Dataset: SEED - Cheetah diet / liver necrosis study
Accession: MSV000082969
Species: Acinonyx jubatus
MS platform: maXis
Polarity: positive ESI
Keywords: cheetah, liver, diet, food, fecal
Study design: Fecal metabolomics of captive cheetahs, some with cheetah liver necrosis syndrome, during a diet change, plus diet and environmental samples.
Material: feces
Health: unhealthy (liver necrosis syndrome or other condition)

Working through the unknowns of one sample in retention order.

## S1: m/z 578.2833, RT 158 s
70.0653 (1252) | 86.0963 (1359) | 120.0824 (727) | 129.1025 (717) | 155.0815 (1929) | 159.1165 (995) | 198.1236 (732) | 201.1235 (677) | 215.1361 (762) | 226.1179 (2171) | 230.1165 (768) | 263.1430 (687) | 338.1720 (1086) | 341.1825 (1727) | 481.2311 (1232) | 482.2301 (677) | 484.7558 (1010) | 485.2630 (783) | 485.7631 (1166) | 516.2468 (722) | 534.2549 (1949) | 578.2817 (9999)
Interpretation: Tentative composition C27H40N5O9+. This spectrum alone may not be enough to confirm it.
Annotated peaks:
  70.0653 C4H8N+
  86.0963 C5H12N+
  129.1025 C6H13N2O+
  155.0815 C7H11N2O2+
  159.1165 C12H15+
  198.1236 C9H16N3O2+
  201.1235 C9H17N2O3+
  226.1179 C10H16N3O3+
  230.1165 C12H14N4O+•
  263.1430 C19H19O+
  338.1720 C16H24N3O5+
  341.1825 C15H25N4O5+
  482.2301 C26H32N3O6+ (CH8N2O3 lost)
  534.2549 C25H36N5O8+ (C2H4O lost)
  578.2817 precursor
Possible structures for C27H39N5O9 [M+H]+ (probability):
  CC(C)CC(NC(=O)C(Cc1ccccc1)NC(=O)C(N)CC(=O)O)C(=O)N1CCCC1C(=O)NC(CO)C(=O)O (in silico) 0.07
  CCC(C)C(NC(=O)C(Cc1ccccc1)NC(=O)C(N)CC(=O)O)C(=O)N1CCCC1C(=O)NC(CO)C(=O)O (in silico) 0.04
  not listed 0.89

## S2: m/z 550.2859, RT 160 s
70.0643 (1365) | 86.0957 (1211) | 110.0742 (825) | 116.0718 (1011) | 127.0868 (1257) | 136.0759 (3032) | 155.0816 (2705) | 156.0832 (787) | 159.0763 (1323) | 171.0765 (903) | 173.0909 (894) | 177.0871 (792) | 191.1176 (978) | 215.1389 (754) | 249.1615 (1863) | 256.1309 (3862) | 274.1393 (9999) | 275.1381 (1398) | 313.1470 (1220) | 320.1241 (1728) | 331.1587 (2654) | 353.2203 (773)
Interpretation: Low-mass fragments fit 171.0765 C7H11N2O3+, 159.0763 C6H11N2O3+, 155.0816 C7H11N2O2+, 136.0759 C8H10NO+, 127.0868 C6H11N2O+. Commonly read as 136.0759 (tyrosine immonium), though other structures fit. No formula scored well. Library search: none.

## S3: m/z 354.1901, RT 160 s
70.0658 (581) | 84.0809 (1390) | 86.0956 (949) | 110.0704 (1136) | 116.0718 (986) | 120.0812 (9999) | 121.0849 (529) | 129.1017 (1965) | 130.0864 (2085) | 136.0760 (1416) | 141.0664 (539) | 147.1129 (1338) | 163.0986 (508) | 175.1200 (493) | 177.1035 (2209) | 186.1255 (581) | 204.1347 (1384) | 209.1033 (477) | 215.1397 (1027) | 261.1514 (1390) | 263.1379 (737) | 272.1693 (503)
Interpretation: Low-mass fragments fit 147.1129 C6H15N2O2+, 141.0664 C6H9N2O2+, 136.0760 C8H10NO+, 130.0864 C6H12NO2+, 120.0812 C8H10N+, 84.0809 C5H10N+, 70.0658 C4H8N+. Commonly read as 120.0812 (phenylalanine immonium), though other structures fit. No formula scored well. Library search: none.
